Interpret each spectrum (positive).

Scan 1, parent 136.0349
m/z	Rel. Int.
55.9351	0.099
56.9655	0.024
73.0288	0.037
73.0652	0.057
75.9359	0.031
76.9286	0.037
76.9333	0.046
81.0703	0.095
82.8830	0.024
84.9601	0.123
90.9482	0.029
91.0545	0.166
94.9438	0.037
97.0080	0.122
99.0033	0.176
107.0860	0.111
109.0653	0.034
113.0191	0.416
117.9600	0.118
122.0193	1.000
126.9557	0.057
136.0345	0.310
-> Small ions: 91.0545 C7H7+. Commonly read as 91.0545 (benzyl or tropylium), though other structures fit. Formula: undetermined. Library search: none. RT 0.4 min.

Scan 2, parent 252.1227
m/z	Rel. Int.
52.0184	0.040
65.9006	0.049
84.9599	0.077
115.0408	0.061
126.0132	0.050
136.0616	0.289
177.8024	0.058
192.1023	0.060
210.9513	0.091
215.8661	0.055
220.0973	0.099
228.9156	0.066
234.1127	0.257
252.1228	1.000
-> Neutral losses: H2O to 234.1127, CH4O to 220.0973, C2H4O2 to 192.1023. Likely formula C13H17NO4 ([M+H]+, ion C13H18NO4+). Estimated probability 0.82. RT 0.4 min.
Chance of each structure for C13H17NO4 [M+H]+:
CCN1C(=O)C(C)Oc2c(OC)cc(CO)cc21 12%
6-(hydroxymethyl)-4-(3-methoxypropyl)-1,4-benzoxazin-3-one, COCCCN1C(=O)COc2ccc(CO)cc21 9%
not listed 79%

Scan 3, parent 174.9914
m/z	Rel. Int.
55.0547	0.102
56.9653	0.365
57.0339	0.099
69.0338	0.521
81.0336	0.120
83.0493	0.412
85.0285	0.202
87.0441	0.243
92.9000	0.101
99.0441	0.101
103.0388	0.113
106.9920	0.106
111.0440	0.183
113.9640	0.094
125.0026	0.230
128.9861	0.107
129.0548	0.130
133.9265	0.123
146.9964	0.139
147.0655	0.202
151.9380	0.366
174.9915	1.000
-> Neutral losses: CO to 146.9964, CH2O2 to 128.9861. Formula: undetermined. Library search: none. RT 0.4 min.

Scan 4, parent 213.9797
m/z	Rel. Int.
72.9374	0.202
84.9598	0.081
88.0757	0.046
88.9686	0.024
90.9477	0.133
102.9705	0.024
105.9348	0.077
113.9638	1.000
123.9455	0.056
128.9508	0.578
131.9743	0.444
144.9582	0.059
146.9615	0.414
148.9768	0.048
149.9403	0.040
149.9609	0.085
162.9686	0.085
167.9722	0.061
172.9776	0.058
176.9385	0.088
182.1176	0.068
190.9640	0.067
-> Reads as inorganic or metal-containing ion. Estimated probability 0.80. RT 0.4 min.

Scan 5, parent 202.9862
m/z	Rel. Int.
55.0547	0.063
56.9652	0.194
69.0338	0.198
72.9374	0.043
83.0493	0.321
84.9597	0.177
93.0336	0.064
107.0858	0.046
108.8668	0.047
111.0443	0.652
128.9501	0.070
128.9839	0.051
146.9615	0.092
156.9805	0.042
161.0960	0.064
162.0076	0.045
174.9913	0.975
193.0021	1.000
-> Reads as metal adduct ion. Estimated probability 0.55. RT 0.4 min.

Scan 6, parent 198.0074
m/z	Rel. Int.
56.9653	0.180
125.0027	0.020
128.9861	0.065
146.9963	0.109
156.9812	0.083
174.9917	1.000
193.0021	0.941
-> Reads as calcium adduct ion (CaC6H8NO4+). Estimated probability 0.94. RT 0.4 min.

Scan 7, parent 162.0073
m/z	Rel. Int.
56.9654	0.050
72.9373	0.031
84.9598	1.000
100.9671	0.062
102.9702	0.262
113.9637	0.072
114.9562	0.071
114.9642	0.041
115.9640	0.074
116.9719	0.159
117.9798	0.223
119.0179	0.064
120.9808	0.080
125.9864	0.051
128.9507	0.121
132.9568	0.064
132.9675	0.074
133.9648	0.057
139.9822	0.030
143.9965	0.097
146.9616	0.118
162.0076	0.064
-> Reads as inorganic or metal-containing ion. Estimated probability 0.80. RT 0.4 min.

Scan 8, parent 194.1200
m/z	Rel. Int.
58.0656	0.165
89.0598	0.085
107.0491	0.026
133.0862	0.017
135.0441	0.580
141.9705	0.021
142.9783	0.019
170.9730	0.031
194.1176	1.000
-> Assigned ions: 135.0441 C8H7O2+, 58.0656 C3H8N+. Likely formula C11H15NO2 ([M+H]+, ion C11H16NO2+). Estimated probability 0.84. RT 0.4 min.
Chance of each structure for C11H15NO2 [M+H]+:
Butyl 4-aminobenzoate, CCCCOC(=O)c1ccc(N)cc1 20%
pentyl pyridine-4-carboxylate, CCCCCOC(=O)c1ccncc1 4%
not listed 76%

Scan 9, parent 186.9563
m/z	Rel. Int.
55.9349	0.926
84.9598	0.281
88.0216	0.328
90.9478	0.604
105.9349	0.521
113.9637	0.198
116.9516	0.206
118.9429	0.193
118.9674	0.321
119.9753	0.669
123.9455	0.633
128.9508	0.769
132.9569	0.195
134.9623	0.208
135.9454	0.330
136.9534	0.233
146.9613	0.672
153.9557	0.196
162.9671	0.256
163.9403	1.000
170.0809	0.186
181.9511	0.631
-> Reads as inorganic or metal-containing ion. Estimated probability 0.80. RT 0.4 min.

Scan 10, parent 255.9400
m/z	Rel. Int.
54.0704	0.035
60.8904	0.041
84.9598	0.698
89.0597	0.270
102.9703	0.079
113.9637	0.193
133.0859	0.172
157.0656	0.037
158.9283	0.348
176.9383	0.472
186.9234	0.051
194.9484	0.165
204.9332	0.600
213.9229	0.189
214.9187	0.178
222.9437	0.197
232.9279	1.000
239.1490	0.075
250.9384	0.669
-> Reads as inorganic or metal-containing ion. Estimated probability 0.80. RT 0.4 min.

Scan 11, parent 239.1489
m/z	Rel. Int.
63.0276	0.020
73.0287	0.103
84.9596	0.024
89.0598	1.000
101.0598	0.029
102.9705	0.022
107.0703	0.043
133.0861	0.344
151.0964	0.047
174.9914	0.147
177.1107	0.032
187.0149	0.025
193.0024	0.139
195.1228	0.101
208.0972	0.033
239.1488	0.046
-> Likely pentaethylene glycol, OCCOCCOCCOCCOCCO (C10H22O6, [M+H]+). Class: Organooxygen compounds. Estimated probability 0.77. RT 0.4 min.
Chance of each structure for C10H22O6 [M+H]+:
pentaethylene glycol, OCCOCCOCCOCCOCCO 77%
not listed 23%

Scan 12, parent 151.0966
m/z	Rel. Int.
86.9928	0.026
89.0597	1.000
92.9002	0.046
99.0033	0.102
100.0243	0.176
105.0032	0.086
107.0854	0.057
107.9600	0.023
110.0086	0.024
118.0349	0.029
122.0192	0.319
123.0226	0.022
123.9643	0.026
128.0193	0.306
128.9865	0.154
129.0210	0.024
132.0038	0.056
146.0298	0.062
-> [M+H]+ of C6H14O4; best candidate, uncertain: Triethylene glycol, OCCOCCOCCO. RT 0.4 min.

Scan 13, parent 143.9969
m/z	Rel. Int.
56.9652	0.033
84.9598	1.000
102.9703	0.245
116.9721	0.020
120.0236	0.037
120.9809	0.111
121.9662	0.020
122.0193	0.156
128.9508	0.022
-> Reads as inorganic or metal-containing ion. Estimated probability 0.80. RT 0.4 min.

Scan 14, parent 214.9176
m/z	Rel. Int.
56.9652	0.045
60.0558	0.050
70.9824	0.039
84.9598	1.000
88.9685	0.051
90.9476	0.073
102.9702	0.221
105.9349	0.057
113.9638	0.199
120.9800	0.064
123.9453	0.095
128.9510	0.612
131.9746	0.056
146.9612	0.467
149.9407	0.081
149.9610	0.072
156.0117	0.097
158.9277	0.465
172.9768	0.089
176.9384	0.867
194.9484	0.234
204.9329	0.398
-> Reads as inorganic or metal-containing ion. Estimated probability 0.80. RT 0.4 min.

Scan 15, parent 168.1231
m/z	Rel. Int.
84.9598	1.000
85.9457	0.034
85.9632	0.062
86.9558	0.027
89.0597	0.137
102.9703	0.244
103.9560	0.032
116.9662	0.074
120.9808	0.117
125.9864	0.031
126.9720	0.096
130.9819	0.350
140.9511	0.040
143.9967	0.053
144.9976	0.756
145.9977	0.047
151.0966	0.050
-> Fragments: 151.0966 C6H15O4+, 89.0597 C4H9O2+. The ion is C6H18NO4+. Much of the strong signal is not assigned to this ion. RT 0.4 min.

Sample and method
MS platform: Q Exactive
Study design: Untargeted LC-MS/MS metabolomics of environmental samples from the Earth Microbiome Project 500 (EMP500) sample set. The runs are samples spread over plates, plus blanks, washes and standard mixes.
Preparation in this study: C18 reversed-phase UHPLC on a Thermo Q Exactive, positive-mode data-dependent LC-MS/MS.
Run type: standard
Method: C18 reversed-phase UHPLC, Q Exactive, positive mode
Material: standard mix
Data set: EMP 500 Metabolomics
MassIVE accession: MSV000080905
